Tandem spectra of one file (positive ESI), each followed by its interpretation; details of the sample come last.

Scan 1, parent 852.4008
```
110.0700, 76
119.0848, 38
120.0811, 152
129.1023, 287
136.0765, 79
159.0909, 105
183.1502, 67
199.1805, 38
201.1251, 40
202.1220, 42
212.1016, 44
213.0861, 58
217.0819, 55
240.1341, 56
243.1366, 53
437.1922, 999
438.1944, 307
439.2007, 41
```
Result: Low-mass fragments fit 136.0765 C8H10NO+, 120.0811 C8H10N+. Possible markers: 120.0811 (phenylalanine immonium). No formula scored well. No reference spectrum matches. tR 7.9 min.

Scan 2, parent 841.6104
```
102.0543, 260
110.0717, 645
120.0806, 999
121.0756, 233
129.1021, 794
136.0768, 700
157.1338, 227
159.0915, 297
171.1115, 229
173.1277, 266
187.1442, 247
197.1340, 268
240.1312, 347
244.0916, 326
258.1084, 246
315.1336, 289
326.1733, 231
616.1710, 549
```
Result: Low-mass fragments fit 120.0806 C8H10N+, 102.0543 C4H8NO2+. Possible markers: 120.0806 (phenylalanine immonium). No formula scored well. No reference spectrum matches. tR 7.6 min.

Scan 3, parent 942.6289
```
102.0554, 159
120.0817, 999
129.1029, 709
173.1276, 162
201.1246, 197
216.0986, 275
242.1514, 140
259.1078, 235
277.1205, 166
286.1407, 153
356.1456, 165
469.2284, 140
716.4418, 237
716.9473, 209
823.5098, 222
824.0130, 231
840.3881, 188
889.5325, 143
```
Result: Low-mass fragments fit 129.1029 C6H13N2O+, 120.0817 C8H10N+, 102.0554 C4H8NO2+. Possible markers: 120.0817 (phenylalanine immonium). No formula scored well. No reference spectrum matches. tR 6.6 min.

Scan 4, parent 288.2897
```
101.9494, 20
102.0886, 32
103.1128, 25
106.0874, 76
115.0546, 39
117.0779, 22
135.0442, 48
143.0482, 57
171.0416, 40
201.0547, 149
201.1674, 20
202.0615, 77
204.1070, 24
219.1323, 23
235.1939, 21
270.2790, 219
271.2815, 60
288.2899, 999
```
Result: Tentative composition C17H38NO2+. tR 7.4 min.

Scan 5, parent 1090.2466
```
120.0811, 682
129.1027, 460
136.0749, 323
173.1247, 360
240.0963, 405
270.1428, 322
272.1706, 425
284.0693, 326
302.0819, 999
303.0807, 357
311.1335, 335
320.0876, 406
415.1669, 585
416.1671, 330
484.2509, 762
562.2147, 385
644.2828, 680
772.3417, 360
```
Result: Low-mass fragments fit 129.1027 C6H13N2O+, 120.0811 C8H10N+. Possible markers: 120.0811 (phenylalanine immonium). No formula scored well. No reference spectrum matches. tR 7.7 min.

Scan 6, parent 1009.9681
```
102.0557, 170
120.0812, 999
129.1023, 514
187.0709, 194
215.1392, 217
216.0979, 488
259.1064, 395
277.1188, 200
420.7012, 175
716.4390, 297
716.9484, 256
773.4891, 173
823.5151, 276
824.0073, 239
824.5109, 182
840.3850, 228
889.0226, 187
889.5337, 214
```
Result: Low-mass fragments fit 120.0812 C8H10N+, 102.0557 C4H8NO2+. Possible markers: 120.0812 (phenylalanine immonium). No formula scored well. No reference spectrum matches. tR 6.6 min.

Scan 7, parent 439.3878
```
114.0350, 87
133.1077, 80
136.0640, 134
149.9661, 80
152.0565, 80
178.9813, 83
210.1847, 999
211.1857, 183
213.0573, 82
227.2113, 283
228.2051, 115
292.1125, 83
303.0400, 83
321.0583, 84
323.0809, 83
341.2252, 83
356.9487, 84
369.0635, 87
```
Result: Ranked ion formulas (unconfirmed): C26H51N2O3+ (score 0.11, explains 39%). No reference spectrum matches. tR 7.7 min.

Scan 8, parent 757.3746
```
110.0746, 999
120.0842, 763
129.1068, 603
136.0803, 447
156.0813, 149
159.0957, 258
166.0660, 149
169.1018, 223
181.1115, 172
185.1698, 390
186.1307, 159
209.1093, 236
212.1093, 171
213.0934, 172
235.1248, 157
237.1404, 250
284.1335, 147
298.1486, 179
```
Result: Low-mass fragments fit 169.1018 C13H13+, 156.0813 C11H10N+. No formula scored well. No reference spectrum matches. tR 6.8 min.

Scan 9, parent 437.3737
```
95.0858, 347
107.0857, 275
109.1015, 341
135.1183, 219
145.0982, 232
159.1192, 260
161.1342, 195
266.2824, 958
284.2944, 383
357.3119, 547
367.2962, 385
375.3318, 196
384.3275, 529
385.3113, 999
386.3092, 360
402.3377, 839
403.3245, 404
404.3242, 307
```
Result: Losses from the precursor: H2O + NH3 to 402.3377. Low-mass fragments fit 109.1015 C8H13+, 107.0857 C8H11+, 95.0858 C7H11+. Ranked ion formulas (unconfirmed): C26H49N2O3+ (score 0.34, explains 59%). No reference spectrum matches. tR 8.9 min.

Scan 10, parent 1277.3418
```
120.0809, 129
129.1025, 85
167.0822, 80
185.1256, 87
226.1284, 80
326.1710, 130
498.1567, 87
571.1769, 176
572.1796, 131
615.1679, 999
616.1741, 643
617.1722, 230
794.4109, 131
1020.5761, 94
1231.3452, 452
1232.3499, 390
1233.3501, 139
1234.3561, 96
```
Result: Losses from the precursor: CO2 to 1233.3501. Low-mass fragments fit 120.0809 C8H10N+. No formula scored well. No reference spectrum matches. tR 7.5 min.

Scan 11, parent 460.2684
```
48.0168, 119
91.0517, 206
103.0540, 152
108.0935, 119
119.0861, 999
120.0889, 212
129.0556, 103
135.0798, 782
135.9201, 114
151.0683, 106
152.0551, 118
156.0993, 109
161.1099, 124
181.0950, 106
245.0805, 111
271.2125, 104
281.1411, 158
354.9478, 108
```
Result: Tentative composition C26H38NO6+. tR 7.9 min.
Peak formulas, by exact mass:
245.0805: C14H13O4+
152.0551: C4H10NO5+
135.0798: C9H11O+
129.0556: C6H9O3+
119.0861: C9H11+
103.0540: C8H7+

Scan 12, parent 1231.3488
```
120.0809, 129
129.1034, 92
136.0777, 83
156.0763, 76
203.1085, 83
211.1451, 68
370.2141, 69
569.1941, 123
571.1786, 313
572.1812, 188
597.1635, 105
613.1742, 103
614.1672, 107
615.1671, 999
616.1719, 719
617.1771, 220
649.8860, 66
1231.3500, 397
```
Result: Low-mass fragments fit 120.0809 C8H10N+. No formula scored well. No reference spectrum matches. tR 7.4 min.

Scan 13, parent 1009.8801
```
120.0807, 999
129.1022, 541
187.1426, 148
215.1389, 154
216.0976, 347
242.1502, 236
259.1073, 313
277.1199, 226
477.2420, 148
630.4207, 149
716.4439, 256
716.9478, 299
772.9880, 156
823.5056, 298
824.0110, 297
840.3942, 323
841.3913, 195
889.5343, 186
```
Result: Low-mass fragments fit 120.0807 C8H10N+. Possible markers: 120.0807 (phenylalanine immonium). No formula scored well. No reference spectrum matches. tR 6.6 min.

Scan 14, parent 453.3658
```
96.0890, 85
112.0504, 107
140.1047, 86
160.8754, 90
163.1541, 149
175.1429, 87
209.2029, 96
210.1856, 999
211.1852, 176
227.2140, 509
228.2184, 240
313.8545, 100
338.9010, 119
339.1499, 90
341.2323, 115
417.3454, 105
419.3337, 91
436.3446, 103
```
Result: Tentative composition C26H49N2O4+. A better scan would help confirm this. tR 7.7 min.
Peak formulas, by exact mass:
436.3446: C26H46NO4+ (loss of NH3)
417.3454: C26H45N2O2+ (loss of 2 H2O)
210.1856: C13H24NO+
175.1429: C8H19N2O2+

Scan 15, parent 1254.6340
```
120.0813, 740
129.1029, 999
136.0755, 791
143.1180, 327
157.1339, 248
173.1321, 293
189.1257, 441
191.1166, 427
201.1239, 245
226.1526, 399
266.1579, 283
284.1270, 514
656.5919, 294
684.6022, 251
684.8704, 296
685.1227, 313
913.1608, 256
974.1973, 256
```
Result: Low-mass fragments fit 173.1321 C13H17+, 157.1339 C8H17N2O+, 129.1029 C6H13N2O+, 120.0813 C8H10N+. Possible markers: 120.0813 (phenylalanine immonium). No formula scored well. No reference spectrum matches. tR 6.6 min.

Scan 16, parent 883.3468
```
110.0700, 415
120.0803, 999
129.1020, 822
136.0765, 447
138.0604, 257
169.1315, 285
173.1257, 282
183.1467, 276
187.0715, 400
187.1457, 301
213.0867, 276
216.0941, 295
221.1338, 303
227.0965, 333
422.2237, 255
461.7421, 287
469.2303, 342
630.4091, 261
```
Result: Low-mass fragments fit 136.0765 C8H10NO+, 120.0803 C8H10N+. Possible markers: 136.0765 (tyrosine immonium), 120.0803 (phenylalanine immonium). No formula scored well. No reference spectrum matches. tR 8.1 min.

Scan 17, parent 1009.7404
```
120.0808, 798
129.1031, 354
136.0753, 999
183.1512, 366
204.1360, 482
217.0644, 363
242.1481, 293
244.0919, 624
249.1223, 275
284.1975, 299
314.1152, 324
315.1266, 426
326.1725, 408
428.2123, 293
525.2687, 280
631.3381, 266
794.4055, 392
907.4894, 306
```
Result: Low-mass fragments fit 129.1031 C6H13N2O+, 120.0808 C8H10N+. Possible markers: 120.0808 (phenylalanine immonium). No formula scored well. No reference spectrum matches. tR 7.4 min.

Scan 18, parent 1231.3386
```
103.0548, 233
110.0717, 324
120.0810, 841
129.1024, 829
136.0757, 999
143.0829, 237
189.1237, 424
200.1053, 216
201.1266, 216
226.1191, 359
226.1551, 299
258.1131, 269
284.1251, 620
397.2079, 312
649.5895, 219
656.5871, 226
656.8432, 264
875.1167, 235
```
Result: Low-mass fragments fit 120.0810 C8H10N+, 103.0548 C8H7+. Possible markers: 120.0810 (phenylalanine immonium). No formula scored well. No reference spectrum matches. tR 6.6 min.

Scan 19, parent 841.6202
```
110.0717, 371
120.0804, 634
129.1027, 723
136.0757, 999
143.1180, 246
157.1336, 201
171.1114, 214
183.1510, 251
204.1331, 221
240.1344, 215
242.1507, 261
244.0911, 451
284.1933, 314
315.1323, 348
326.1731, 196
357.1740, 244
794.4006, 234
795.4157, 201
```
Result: Low-mass fragments fit 129.1027 C6H13N2O+, 120.0804 C8H10N+. Possible markers: 120.0804 (phenylalanine immonium). No formula scored well. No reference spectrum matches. tR 7.4 min.

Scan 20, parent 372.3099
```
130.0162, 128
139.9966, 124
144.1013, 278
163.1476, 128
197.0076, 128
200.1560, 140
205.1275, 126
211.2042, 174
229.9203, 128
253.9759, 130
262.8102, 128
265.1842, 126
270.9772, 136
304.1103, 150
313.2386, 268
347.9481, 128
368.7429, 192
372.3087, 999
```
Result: Tentative composition C21H42NO4+. Much of the strong signal is not assigned to this ion. tR 8.4 min.

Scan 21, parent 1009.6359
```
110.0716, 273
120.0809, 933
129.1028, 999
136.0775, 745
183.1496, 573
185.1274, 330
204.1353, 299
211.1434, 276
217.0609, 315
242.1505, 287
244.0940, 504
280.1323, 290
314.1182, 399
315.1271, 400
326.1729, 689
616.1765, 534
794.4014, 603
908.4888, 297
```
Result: Low-mass fragments fit 129.1028 C6H13N2O+, 120.0809 C8H10N+. Possible markers: 120.0809 (phenylalanine immonium). No formula scored well. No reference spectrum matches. tR 7.5 min.

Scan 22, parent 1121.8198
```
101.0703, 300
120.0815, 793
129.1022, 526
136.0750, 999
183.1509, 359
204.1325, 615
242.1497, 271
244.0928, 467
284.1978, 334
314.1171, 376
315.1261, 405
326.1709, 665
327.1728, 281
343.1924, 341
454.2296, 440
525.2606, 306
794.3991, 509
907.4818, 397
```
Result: Low-mass fragments fit 120.0815 C8H10N+, 101.0703 C4H9N2O+. Possible markers: 120.0815 (phenylalanine immonium). No formula scored well. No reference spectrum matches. tR 7.5 min.

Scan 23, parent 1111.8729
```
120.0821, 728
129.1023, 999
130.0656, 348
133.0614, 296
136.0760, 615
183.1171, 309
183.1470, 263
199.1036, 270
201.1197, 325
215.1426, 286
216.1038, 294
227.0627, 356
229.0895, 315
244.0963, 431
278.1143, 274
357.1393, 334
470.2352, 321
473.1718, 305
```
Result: Low-mass fragments fit 130.0656 C9H8N+. Possible markers: 130.0656 (indole methylene). No formula scored well. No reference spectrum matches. tR 7.1 min.

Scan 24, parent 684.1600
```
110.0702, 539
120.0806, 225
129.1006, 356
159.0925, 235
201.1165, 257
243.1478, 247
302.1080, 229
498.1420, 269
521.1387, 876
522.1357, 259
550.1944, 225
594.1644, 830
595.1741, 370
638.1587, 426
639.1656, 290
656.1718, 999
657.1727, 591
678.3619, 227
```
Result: Low-mass fragments fit 120.0806 C8H10N+. Possible markers: 120.0806 (phenylalanine immonium). No formula scored well. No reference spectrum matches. tR 7.4 min.

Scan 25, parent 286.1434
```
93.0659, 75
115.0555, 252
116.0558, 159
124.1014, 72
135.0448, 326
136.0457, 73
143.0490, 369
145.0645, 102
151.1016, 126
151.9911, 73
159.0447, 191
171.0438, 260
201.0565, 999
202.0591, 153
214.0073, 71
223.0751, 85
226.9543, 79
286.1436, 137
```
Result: The ion is C17H20NO3+. tR 7.3 min.

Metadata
Organism or sample type: Homo sapiens
Mass spectrometer: maXis
Sample: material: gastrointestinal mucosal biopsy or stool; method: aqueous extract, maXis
Project: Human dataset
